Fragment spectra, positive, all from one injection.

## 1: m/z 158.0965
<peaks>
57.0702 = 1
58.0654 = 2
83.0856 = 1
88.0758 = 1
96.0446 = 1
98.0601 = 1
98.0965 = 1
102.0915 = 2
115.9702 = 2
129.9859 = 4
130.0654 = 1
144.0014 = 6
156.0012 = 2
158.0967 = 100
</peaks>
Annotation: Tentative composition C11H12N+. Another ion of the same compound would help confirm this. Observed at 9.2 min.

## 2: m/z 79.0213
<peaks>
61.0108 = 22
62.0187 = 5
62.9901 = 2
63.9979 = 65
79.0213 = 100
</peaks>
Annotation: Dimethyl sulfoxide, C[S+](C)[O-]; C2H6OS, [M+H]+. No standard was run. Observed at 9.2 min.
Structure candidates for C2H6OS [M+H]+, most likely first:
  0.90 Dimethyl sulfoxide, C[S+](C)[O-]
  0.10 none of these

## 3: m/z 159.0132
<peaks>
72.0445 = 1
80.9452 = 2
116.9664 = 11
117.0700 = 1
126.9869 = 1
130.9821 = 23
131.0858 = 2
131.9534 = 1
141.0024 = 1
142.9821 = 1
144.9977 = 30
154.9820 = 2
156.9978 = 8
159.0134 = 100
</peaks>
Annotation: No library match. No confident formula. Mass differences fit C2H4 to 130.9821, C3H6 to 116.9664. Observed at 9.2 min.

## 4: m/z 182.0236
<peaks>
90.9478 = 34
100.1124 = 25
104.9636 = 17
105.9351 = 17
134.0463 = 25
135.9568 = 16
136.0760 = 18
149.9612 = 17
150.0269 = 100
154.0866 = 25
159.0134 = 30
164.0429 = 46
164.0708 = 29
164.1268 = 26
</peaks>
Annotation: Reads as iron adduct ion (FeC4H14O4+). Observed at 9.2 min.

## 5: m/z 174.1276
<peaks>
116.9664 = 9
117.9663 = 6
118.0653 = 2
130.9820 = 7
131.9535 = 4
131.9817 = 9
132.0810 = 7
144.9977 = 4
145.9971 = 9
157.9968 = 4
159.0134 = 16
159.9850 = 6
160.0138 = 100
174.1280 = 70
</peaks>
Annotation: Tentative composition C12H16N+. This spectrum alone may not be enough to confirm it. Much of the strong signal is not assigned to this ion. Observed at 9.3 min.

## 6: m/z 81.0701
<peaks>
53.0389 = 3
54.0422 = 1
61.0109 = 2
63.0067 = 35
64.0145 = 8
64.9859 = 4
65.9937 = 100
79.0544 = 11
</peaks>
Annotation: The ion is C6H9+. Possibly formed in the source. Observed at 9.3 min.

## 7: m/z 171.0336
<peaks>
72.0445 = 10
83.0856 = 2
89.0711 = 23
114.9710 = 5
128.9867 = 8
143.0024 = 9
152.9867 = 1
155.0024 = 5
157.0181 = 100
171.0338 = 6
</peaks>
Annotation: Reads as calcium adduct ion (CaC7H10NNa+). Observed at 9.3 min.

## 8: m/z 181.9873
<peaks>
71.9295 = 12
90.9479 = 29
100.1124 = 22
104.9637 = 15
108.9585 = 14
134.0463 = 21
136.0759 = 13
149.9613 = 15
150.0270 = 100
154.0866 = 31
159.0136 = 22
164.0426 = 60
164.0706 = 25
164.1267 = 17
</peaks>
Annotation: Likely inorganic or metal-containing ion. Observed at 9.3 min.

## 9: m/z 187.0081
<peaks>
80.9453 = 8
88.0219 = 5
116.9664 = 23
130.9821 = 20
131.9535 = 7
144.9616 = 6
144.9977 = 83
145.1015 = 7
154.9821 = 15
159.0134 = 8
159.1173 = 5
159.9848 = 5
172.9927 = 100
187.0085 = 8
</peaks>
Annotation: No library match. No confident formula. Mass differences fit CH4O to 154.9821, C2H2O to 144.9977. Observed at 9.3 min.

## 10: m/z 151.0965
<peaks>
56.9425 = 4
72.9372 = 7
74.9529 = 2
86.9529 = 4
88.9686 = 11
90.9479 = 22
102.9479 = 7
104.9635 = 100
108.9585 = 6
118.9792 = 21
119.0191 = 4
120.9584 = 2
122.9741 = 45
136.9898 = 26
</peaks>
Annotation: C6H15O4+; most likely C6H14O4 as [M+H]+. No structure assigned. Much of the strong signal is not assigned to this ion. Observed at 9.3 min.

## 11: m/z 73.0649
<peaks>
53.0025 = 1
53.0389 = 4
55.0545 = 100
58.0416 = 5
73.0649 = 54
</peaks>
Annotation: C4H9O+; most likely C4H8O as [M+H]+. No structure assigned. Likely class: Organooxygen compounds. Observed at 9.3 min.
Structure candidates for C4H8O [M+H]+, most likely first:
  0.47 Butanone, CCC(C)=O
  0.11 2-methylpropanal, CC(C)C=O
  0.42 none of these

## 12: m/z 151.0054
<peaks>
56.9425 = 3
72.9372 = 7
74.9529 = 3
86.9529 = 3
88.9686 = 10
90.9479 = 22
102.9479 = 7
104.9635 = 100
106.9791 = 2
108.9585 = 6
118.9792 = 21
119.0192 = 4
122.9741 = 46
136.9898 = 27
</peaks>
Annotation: Likely inorganic or metal-containing ion. Observed at 9.4 min.

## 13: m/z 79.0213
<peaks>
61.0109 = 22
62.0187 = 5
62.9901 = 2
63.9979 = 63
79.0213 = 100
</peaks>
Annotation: Dimethyl sulfoxide, C[S+](C)[O-]; C2H6OS, [M+H]+. No standard was run. Observed at 9.4 min.
Structure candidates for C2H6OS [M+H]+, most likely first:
  0.90 Dimethyl sulfoxide, C[S+](C)[O-]
  0.10 none of these

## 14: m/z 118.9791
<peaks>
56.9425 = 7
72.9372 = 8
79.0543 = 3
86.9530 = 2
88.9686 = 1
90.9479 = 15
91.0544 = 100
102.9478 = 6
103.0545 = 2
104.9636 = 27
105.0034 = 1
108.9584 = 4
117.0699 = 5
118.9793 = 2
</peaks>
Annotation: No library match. No confident formula. Mass differences fit C2H4 to 90.9479. Observed at 9.4 min.

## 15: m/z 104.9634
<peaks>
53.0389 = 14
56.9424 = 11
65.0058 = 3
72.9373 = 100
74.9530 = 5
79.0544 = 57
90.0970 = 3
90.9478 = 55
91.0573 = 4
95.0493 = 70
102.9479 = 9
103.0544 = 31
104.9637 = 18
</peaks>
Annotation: Reads as iron adduct ion (FeCH5O2+). Observed at 9.4 min.

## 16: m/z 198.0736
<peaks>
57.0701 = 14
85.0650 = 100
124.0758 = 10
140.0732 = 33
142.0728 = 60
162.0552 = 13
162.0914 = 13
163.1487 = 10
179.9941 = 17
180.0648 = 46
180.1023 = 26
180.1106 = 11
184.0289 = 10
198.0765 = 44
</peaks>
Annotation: Tentative composition C7H13NNaO4+. Another ion of the same compound would help confirm this. Observed at 9.4 min.

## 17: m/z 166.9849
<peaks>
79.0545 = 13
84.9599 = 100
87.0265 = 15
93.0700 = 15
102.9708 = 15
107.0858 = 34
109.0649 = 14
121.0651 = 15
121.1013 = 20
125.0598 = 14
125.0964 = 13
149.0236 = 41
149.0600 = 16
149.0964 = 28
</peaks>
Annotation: Likely inorganic or metal-containing ion. This scan alone may not settle the call. Observed at 9.5 min.

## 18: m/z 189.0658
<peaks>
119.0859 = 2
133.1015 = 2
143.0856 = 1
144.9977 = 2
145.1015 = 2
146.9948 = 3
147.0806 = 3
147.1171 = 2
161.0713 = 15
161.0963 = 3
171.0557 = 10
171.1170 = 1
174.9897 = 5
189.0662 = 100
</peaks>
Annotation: Tentative composition C10H9N2O2+. Observed at 9.5 min.

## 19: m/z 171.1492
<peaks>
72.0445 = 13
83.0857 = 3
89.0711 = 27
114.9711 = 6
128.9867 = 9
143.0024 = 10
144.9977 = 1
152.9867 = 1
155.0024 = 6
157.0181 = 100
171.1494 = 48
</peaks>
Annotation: Tentative composition C9H19N2O+. Much of the strong signal is not assigned to this ion. Observed at 9.5 min.

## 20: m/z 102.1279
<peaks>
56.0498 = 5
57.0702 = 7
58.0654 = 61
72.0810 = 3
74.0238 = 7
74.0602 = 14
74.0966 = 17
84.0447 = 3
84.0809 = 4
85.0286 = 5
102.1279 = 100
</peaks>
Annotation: Tentatively Triethylamine, CCN(CC)CC (C6H15N, [M+H]+). Observed at 9.5 min.
Structure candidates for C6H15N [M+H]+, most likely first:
  0.54 Triethylamine, CCN(CC)CC
  0.46 none of these

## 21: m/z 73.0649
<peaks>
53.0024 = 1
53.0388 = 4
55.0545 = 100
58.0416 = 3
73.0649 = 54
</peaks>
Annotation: C4H9O+; most likely C4H8O as [M+H]+. No structure assigned. Observed at 9.5 min.
Structure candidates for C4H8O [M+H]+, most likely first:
  0.47 Butanone, CCC(C)=O
  0.11 2-methylpropanal, CC(C)C=O
  0.42 none of these

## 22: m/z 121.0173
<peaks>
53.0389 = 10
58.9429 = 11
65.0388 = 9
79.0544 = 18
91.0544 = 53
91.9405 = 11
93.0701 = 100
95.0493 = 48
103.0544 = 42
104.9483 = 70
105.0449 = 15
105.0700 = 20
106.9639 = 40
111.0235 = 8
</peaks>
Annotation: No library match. No confident formula. Observed at 9.5 min.

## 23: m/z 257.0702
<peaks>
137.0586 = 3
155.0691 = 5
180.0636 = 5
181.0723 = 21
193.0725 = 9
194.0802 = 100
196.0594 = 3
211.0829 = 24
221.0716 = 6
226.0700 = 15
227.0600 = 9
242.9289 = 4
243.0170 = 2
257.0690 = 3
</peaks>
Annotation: [M+H]+ of C9H12N4O3S, probably 1,3-dimethyl-7-(methylsulfinylmethyl)purine-2,6-dione, Cn1c(=O)c2c(ncn2C[S+](C)[O-])n(C)c1=O. Observed at 9.5 min.
Structure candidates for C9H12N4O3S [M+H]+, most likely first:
  0.73 1,3-dimethyl-7-(methylsulfinylmethyl)purine-2,6-dione, Cn1c(=O)c2c(ncn2C[S+](C)[O-])n(C)c1=O
  0.27 none of these

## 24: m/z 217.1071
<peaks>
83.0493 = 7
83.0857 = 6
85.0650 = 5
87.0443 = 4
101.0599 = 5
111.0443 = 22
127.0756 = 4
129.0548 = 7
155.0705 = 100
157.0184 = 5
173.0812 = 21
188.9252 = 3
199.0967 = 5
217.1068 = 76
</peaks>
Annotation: [M+H]+ of C10H16O5; a weak lead is Lactone G (AA-DEG), O=C1CCCCC(=O)OCCOCCO1 or something close to it. Observed at 9.5 min.
Structure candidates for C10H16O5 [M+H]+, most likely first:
  0.46 Lactone G (AA-DEG), O=C1CCCCC(=O)OCCOCCO1
  0.54 none of these

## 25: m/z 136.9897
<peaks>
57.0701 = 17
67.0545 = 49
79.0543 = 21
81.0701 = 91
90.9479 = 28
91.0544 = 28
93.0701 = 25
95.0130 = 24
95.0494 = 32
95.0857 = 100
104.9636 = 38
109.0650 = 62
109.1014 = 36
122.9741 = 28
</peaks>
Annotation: Reads as iron adduct ion (FeC2H9O3+). This scan alone may not settle the call. Observed at 9.6 min.

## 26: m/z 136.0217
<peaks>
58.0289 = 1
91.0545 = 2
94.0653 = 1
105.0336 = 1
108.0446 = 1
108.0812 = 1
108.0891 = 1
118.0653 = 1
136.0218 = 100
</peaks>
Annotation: Tentative composition C7H6NS+. Observed at 9.6 min.

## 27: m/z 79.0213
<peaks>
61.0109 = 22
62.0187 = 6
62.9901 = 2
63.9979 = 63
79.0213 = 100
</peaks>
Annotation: Dimethyl sulfoxide, C[S+](C)[O-]; C2H6OS, [M+H]+. No standard was run. Observed at 9.6 min.
Structure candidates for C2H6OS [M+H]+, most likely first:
  0.90 Dimethyl sulfoxide, C[S+](C)[O-]
  0.10 none of these

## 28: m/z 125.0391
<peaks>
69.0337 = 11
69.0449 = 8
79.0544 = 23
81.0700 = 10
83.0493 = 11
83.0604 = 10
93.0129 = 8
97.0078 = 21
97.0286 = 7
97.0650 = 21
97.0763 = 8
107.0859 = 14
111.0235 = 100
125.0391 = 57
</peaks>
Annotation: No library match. No confident formula. Mass differences fit C2H4 to 97.0078. Observed at 9.6 min.

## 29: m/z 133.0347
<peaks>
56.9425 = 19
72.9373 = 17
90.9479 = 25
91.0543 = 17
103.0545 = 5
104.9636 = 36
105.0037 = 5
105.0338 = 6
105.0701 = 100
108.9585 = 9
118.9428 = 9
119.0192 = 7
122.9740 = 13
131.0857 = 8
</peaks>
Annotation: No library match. No confident formula. Observed at 9.6 min.

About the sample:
Instrument: Q Exactive HF
Study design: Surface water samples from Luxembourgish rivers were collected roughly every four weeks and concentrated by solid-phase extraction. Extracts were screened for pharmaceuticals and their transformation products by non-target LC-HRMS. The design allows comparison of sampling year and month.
Setting: river, Luxembourg monitoring
Method: LC-HRMS Q Exactive HF, positive mode
Material: river surface water
Extract: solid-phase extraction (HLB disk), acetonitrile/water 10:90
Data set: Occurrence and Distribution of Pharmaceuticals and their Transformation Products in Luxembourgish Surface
